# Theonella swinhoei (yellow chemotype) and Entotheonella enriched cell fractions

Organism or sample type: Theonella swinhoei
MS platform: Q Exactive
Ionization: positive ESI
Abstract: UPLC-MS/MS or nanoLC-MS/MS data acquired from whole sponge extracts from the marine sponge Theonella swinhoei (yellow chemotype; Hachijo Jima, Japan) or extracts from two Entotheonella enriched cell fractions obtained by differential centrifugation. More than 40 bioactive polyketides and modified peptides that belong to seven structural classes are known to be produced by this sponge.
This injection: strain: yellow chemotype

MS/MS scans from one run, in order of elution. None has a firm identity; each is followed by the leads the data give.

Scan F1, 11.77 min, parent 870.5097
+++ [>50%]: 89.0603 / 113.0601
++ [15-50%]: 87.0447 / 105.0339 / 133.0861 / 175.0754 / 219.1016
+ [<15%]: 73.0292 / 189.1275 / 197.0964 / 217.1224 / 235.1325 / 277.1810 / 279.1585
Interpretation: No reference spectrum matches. No formula scored well. By mass alone: 89.0603 C4H9O2+, 87.0447 C4H7O2+, 73.0292 C3H5O2+.

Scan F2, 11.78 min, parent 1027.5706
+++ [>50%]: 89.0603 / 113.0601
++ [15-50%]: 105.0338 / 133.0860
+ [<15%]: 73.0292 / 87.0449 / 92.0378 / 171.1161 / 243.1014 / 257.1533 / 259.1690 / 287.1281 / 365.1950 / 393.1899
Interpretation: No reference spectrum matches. No formula scored well. By mass alone: 89.0603 C4H9O2+, 87.0449 C4H7O2+, 73.0292 C3H5O2+.

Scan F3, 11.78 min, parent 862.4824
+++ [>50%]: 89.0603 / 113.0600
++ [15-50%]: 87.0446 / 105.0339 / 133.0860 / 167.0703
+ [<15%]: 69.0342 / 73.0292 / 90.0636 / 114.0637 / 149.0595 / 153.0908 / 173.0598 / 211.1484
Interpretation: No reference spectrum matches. No formula scored well. By mass alone: 89.0603 C4H9O2+, 87.0446 C4H7O2+, 73.0292 C3H5O2+.

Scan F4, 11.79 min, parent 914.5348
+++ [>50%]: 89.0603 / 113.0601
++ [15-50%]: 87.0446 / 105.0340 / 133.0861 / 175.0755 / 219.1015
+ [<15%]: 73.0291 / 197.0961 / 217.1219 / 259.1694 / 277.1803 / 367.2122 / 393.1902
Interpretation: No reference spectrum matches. No formula scored well. By mass alone: 89.0603 C4H9O2+, 87.0446 C4H7O2+, 73.0291 C3H5O2+.

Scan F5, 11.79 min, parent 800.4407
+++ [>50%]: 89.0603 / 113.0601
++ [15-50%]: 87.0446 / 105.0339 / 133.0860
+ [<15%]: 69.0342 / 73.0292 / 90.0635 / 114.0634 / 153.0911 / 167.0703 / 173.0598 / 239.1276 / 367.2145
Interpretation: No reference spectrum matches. No formula scored well. By mass alone: 89.0603 C4H9O2+, 87.0446 C4H7O2+, 73.0292 C3H5O2+.

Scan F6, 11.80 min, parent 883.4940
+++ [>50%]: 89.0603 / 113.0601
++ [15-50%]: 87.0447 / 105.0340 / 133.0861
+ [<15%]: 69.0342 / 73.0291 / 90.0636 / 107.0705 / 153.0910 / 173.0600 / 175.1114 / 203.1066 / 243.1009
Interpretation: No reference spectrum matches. No formula scored well. By mass alone: 107.0705 C4H11O3+, 89.0603 C4H9O2+, 87.0447 C4H7O2+, 73.0291 C3H5O2+.

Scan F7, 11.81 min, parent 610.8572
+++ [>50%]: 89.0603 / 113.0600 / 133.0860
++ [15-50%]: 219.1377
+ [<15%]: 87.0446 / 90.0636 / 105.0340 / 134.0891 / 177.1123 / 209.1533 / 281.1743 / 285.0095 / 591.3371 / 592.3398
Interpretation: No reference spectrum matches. No formula scored well. By mass alone: 89.0603 C4H9O2+, 87.0446 C4H7O2+.

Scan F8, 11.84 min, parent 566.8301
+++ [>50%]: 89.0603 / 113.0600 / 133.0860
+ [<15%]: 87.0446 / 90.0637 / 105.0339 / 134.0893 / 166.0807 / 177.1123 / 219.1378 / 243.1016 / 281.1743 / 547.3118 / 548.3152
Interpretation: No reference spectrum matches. No formula scored well. By mass alone: 89.0603 C4H9O2+, 87.0446 C4H7O2+.

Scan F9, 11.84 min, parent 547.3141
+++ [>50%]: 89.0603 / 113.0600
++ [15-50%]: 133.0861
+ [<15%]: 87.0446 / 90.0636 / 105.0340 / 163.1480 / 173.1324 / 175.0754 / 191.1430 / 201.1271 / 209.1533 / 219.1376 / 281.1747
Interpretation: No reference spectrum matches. Candidate ion formulas, none certain: C27H47O11+, score 0.09. By mass alone: 89.0603 C4H9O2+, 87.0446 C4H7O2+.

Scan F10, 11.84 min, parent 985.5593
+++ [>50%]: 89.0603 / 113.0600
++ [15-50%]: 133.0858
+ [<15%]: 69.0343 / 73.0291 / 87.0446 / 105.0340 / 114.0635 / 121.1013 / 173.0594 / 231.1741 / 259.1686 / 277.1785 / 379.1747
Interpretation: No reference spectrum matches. No formula scored well. By mass alone: 89.0603 C4H9O2+, 87.0446 C4H7O2+, 73.0291 C3H5O2+.

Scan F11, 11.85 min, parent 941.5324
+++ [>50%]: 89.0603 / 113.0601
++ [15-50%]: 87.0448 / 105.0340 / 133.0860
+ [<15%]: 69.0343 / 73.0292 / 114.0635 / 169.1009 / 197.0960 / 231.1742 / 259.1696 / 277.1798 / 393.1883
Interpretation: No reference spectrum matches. No formula scored well. By mass alone: 89.0603 C4H9O2+, 87.0448 C4H7O2+, 73.0292 C3H5O2+.

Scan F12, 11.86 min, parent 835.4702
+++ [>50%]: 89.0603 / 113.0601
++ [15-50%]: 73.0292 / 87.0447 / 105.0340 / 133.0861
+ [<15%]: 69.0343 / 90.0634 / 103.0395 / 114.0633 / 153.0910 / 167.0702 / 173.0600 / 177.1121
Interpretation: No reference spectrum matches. No formula scored well. By mass alone: 89.0603 C4H9O2+, 87.0447 C4H7O2+, 73.0292 C3H5O2+.

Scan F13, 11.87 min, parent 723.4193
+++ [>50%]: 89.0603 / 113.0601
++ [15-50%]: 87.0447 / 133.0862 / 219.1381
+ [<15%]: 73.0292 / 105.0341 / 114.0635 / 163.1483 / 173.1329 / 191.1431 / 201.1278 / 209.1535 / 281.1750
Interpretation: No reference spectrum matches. Candidate ion formulas, none certain: C35H63O15+, score 0.10. By mass alone: 89.0603 C4H9O2+, 87.0447 C4H7O2+, 73.0292 C3H5O2+.

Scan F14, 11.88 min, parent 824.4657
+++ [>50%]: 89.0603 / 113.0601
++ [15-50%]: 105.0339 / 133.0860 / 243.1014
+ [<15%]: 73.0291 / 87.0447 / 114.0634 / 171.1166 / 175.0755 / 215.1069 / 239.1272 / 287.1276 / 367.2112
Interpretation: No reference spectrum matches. No formula scored well. By mass alone: 89.0603 C4H9O2+, 87.0447 C4H7O2+, 73.0291 C3H5O2+.

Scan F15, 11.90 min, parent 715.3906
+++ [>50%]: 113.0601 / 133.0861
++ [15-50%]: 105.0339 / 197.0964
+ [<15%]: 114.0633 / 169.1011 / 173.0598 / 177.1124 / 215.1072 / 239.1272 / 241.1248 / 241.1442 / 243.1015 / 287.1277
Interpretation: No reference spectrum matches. Candidate ion formulas, none certain: C36H59O14+, score 0.17.

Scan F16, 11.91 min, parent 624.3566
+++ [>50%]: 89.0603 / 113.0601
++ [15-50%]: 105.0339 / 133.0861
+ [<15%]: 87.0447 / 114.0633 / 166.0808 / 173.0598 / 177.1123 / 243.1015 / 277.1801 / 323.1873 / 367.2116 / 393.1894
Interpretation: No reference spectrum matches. No formula scored well. By mass alone: 89.0603 C4H9O2+, 87.0447 C4H7O2+.

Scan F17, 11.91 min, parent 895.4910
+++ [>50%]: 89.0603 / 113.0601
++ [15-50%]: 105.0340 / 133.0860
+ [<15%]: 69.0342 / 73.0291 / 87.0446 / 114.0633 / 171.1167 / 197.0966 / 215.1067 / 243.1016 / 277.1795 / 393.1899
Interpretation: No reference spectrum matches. No formula scored well. By mass alone: 89.0603 C4H9O2+, 87.0446 C4H7O2+, 73.0291 C3H5O2+.

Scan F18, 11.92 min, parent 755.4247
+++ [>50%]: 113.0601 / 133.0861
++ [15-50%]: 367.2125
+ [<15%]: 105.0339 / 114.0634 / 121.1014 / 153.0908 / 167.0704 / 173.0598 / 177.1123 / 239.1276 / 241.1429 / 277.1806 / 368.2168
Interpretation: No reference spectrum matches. Candidate ion formulas, none certain: C39H63O14+, score 0.23.

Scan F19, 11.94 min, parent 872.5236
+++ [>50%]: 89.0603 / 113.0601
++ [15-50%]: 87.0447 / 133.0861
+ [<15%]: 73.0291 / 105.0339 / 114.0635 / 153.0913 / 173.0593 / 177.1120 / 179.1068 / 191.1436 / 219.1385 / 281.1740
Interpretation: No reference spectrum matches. No formula scored well. By mass alone: 89.0603 C4H9O2+, 87.0447 C4H7O2+, 73.0291 C3H5O2+.

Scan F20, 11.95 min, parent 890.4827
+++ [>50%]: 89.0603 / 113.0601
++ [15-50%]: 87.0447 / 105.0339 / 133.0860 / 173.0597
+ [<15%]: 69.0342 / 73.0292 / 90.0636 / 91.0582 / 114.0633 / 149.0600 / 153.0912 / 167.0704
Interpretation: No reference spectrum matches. No formula scored well. By mass alone: 89.0603 C4H9O2+, 87.0447 C4H7O2+, 73.0292 C3H5O2+.

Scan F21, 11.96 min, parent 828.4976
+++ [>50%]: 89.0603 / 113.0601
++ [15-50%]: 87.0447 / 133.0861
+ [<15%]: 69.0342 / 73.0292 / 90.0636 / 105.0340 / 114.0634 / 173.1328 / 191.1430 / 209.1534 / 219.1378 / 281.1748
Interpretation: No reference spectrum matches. No formula scored well. By mass alone: 89.0603 C4H9O2+, 87.0447 C4H7O2+, 73.0292 C3H5O2+.

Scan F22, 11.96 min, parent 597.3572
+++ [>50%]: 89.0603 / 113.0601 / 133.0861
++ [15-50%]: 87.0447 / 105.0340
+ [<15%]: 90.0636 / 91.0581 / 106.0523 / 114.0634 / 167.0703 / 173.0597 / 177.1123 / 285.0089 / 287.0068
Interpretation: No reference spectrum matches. No formula scored well. By mass alone: 89.0603 C4H9O2+, 87.0447 C4H7O2+.

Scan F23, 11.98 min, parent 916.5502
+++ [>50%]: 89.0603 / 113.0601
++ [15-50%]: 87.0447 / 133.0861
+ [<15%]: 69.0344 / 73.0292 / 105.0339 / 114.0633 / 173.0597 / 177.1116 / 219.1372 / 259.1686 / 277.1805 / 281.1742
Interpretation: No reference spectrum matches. No formula scored well. By mass alone: 89.0603 C4H9O2+, 87.0447 C4H7O2+, 73.0292 C3H5O2+.

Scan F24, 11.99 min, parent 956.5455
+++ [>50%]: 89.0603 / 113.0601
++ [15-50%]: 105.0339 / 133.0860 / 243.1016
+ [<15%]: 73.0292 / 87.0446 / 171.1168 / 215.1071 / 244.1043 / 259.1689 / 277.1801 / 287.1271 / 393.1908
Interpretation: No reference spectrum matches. No formula scored well. By mass alone: 89.0603 C4H9O2+, 87.0446 C4H7O2+, 73.0292 C3H5O2+.

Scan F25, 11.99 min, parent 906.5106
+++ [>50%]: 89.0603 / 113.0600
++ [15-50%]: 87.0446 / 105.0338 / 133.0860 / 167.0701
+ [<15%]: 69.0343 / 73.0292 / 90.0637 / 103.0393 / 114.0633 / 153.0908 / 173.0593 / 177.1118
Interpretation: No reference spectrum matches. No formula scored well. By mass alone: 103.0393 C4H7O3+, 89.0603 C4H9O2+, 87.0446 C4H7O2+, 73.0292 C3H5O2+.

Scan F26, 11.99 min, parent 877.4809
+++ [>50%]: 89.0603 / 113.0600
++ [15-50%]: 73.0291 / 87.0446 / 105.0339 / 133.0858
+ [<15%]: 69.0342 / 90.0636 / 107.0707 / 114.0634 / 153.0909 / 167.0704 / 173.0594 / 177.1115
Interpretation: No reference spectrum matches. No formula scored well. By mass alone: 107.0707 C4H11O3+, 89.0603 C4H9O2+, 87.0446 C4H7O2+, 73.0291 C3H5O2+.

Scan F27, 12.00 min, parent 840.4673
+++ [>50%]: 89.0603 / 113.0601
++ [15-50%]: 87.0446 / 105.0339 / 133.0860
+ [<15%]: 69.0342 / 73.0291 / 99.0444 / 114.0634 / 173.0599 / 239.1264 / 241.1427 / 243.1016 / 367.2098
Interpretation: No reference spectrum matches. No formula scored well. By mass alone: 89.0603 C4H9O2+, 87.0446 C4H7O2+, 73.0291 C3H5O2+.

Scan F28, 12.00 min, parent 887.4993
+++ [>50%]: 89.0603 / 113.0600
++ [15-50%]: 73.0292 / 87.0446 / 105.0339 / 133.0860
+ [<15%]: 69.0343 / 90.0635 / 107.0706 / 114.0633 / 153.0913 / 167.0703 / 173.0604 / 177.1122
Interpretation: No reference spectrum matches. No formula scored well. By mass alone: 89.0603 C4H9O2+, 87.0446 C4H7O2+, 73.0292 C3H5O2+.

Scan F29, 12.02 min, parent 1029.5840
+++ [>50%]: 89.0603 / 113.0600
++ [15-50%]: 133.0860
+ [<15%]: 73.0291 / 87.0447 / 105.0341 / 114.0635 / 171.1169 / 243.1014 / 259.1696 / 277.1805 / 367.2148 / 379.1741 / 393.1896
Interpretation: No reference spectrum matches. No formula scored well. By mass alone: 89.0603 C4H9O2+, 87.0447 C4H7O2+, 73.0291 C3H5O2+.
